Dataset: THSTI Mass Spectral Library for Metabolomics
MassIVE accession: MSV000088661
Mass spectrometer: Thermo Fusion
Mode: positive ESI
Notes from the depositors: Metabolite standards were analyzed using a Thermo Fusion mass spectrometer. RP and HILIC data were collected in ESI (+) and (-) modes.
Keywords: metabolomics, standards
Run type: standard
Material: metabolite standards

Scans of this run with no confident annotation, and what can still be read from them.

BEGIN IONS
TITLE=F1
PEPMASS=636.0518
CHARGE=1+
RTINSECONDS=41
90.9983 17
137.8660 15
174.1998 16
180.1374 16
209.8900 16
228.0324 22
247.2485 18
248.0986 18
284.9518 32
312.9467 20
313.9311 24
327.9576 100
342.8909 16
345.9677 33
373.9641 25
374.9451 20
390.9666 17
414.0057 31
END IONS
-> Likely inorganic or metal-containing ion.

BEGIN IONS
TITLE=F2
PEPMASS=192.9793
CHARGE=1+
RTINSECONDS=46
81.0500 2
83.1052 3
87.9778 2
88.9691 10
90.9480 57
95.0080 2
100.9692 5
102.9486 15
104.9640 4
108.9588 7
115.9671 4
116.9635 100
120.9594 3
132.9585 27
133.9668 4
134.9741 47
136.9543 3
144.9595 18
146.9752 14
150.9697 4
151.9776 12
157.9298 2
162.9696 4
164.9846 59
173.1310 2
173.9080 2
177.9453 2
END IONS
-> Likely inorganic or metal-containing ion.

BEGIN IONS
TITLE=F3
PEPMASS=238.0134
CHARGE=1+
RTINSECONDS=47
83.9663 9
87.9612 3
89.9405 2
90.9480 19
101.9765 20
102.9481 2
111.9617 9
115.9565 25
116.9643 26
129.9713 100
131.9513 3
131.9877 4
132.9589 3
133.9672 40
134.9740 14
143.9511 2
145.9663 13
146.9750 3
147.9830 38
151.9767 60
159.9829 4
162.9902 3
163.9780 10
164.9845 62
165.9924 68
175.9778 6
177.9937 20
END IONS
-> Likely inorganic or metal-containing ion.

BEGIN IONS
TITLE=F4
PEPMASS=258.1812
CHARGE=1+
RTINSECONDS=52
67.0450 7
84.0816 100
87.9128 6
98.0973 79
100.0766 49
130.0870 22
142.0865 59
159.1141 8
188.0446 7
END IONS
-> Fragment formulas: 98.0973 C6H12N+, 84.0816 C5H10N+. Best ion formula, uncertain: C12H24N3O3+.
Ranked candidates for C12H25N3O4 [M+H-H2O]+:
- Lysinonorleucine, NC(CCCCNCCCCC(N)C(=O)O)C(=O)O, p=0.12
- other, p=0.88

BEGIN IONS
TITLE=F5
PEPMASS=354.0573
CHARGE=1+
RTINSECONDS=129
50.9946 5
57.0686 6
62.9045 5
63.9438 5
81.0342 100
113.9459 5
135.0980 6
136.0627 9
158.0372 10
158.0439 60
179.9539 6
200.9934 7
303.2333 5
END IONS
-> Fragments: 158.0439 C5H5N5Na+, 81.0342 C5H5O+. [M+Na]+ of C10H14N5O6P; best candidate, uncertain: Deoxyadenosine monophosphate, Nc1ncnc2c1ncn2C1CC(O)C(COP(=O)(O)O)O1.
Ranked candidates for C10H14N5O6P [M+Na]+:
- Deoxyadenosine monophosphate, Nc1ncnc2c1ncn2C1CC(O)C(COP(=O)(O)O)O1, p=0.53
- Nc1ncc2ncn(C3CC(O)C(COP(=O)(O)O)O3)c2n1, p=0.12
- other, p=0.35

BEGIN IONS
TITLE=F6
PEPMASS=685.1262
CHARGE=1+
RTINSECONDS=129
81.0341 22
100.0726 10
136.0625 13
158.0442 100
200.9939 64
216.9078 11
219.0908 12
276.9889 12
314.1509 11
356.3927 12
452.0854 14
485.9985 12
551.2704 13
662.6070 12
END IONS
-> [2M+Na]+ of C10H14N5O6P; best candidate, uncertain: Deoxyadenosine monophosphate, Nc1ncnc2c1ncn2C1CC(O)C(COP(=O)(O)O)O1. Another ion of the same compound would help confirm this.

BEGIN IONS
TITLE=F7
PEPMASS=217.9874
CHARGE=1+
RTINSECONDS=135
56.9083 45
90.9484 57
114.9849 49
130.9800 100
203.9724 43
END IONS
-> Likely inorganic or metal-containing ion.

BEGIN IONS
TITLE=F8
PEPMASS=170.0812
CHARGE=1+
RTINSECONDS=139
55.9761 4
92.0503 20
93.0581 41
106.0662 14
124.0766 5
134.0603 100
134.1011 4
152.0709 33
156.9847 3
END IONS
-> Mass differences fit H2O to 152.0709, 2 H2O to 134.0603, CH2O2 + H2O to 106.0662. Fragment formulas: 152.0709 C8H10NO2+, 134.0603 C8H8NO+, 92.0503 C6H6N+. Likely formula C8H11NO3 ([M+H]+, ion C8H12NO3+).
Ranked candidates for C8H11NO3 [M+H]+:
- pyridoxine, Cc1ncc(CO)c(CO)c1O, p=0.18
- 1-pyridin-3-ylpropane-1,2,3-triol, OCC(O)C(O)c1cccnc1, p=0.04
- other, p=0.78

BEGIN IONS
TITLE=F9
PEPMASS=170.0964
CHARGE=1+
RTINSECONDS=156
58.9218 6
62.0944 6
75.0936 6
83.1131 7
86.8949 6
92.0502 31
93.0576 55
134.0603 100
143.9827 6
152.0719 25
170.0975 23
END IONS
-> Mass differences fit C6H6 to 92.0502. The ion is C12H12N+. Some main peaks are unassigned, so the spectrum may be mixed.

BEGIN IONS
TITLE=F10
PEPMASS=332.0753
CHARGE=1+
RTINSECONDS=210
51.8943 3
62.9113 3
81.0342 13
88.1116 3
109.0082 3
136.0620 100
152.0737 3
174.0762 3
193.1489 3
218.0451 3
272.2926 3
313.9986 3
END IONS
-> Peaks explained: 136.0620 C5H6N5+, 81.0342 C5H5O+. [M+H]+ of C10H14N5O6P; probably Deoxyadenosine monophosphate, Nc1ncnc2c1ncn2C1CC(O)C(COP(=O)(O)O)O1 or a near isomer.
Ranked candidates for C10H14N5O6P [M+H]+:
- Deoxyadenosine monophosphate, Nc1ncnc2c1ncn2C1CC(O)C(COP(=O)(O)O)O1, p=0.21
- other, p=0.79

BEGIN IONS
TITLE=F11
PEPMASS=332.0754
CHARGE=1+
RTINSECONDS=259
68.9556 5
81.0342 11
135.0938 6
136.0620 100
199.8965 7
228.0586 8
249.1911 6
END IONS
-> Peaks explained: 136.0620 C5H6N5+, 81.0342 C5H5O+. [M+H]+ of C10H14N5O6P; best candidate, uncertain: Deoxyadenosine monophosphate, Nc1ncnc2c1ncn2C1CC(O)C(COP(=O)(O)O)O1.
Ranked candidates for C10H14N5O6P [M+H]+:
- Deoxyadenosine monophosphate, Nc1ncnc2c1ncn2C1CC(O)C(COP(=O)(O)O)O1, p=0.61
- other, p=0.39

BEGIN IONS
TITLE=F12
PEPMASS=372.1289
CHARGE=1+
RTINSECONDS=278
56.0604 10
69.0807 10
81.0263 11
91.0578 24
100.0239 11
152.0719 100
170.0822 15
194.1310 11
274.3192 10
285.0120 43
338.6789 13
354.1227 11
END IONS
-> Ranked ion formulas (unconfirmed): C16H21F2N3O3P+ 0.77. Top candidate: [M+H]+ of C16H20F2N3O3P. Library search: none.

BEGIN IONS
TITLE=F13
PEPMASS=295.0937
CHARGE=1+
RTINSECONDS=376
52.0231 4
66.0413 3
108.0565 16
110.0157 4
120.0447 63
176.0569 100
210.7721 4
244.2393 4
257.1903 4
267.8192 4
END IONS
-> Fragment formulas: 176.0569 C7H6N5O+, 120.0447 C7H6NO+, 108.0565 C5H6N3+. The ion is C14H11N6O2+. Likely class: Pteridines and derivatives.
Ranked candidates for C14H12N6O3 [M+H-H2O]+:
- Pteroic acid, Nc1nc(O)c2nc(CNc3ccc(C(=O)O)cc3)cnc2n1, p=0.30
- other, p=0.70

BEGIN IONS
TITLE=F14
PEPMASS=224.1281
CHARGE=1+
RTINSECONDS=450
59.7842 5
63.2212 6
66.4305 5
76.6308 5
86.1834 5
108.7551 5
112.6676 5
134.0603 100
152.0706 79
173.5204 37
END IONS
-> Main product ions: 152.0706 C8H10NO2+, 134.0603 C8H8NO+. The ion is C12H18NO3+. Likely class: Benzene and substituted derivatives.

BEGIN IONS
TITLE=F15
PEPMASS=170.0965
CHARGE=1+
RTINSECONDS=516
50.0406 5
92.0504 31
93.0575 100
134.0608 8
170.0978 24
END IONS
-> Mass differences fit C6H6 to 92.0504. The ion is C12H12N+. Likely class: Benzene and substituted derivatives. This scan alone may not settle the call.

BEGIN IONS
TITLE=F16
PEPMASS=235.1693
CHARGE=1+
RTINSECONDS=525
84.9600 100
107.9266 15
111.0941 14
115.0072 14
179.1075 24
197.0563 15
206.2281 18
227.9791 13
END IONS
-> Mass differences fit C4H8 to 179.1075. Likely formula C15H22O2 ([M+H]+, ion C15H23O2+). Some main peaks are unassigned, so the spectrum may be mixed.

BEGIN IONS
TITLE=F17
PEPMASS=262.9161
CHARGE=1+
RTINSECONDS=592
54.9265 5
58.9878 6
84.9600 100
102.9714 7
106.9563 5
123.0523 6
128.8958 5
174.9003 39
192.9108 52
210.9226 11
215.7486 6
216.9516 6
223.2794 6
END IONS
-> Likely inorganic or metal-containing ion.
